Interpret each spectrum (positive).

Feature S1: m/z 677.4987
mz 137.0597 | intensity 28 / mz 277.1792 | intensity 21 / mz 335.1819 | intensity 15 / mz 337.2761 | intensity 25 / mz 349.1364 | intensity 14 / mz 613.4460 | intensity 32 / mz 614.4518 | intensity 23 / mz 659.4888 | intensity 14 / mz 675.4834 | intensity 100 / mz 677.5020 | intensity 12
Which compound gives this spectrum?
Best ion formula, uncertain: C40H69O8+. This ion alone may not settle the call. Elutes at 12.1 min.

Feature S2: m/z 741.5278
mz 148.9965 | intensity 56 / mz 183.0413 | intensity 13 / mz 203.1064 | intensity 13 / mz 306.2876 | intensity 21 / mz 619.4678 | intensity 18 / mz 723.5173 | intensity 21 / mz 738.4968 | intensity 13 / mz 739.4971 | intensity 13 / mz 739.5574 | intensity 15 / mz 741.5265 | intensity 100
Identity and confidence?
Neutral losses: H2O to 723.5173. Elutes at 12.4 min.

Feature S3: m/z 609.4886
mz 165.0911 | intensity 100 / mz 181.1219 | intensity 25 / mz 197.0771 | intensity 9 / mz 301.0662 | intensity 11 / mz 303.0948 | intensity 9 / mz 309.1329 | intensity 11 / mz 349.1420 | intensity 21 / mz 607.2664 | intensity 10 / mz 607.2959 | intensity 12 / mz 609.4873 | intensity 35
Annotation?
Best ion formula, uncertain: C40H65O4+. Elutes at 13.1 min.
Peak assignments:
  609.4873 C40H65O4+ (precursor)
  181.1219 C11H17O2+
  165.0911 C10H13O2+

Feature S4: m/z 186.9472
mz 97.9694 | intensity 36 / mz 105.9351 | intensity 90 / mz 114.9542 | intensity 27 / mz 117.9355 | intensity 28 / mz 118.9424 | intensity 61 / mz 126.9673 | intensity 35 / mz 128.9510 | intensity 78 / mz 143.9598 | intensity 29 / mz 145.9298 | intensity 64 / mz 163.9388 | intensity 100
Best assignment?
Reads as inorganic or metal-containing ion. Elutes at 15.0 min.

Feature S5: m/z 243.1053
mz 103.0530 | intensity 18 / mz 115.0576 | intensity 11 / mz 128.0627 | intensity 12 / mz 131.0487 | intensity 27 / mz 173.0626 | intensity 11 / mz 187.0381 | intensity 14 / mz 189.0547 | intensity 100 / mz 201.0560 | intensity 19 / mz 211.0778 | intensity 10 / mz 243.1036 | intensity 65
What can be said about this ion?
Neutral losses: CH4O to 211.0778. Elutes at 15.0 min.

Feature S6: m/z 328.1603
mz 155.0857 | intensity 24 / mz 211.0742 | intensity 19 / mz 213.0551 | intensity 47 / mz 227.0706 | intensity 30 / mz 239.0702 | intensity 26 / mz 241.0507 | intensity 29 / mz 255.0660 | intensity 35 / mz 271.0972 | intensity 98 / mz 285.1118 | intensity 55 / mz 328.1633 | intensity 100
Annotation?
No annotation. Elutes at 15.0 min.

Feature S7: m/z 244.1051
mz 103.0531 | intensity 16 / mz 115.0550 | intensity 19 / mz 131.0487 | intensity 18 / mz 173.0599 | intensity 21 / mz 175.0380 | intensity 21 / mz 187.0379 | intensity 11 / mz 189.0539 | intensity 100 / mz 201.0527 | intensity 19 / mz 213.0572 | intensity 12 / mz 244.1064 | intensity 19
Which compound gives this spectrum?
The ion is C15H15O3+. What was isolated is the M+1 isotope of that ion. Elutes at 15.0 min.

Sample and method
Source: Citrus sinensis
MS platform: maXis 4G
Preparation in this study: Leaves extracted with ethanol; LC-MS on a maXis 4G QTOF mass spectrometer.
Extract: ethanol
Material: leaf
Method: maXis 4G LC-MS
Data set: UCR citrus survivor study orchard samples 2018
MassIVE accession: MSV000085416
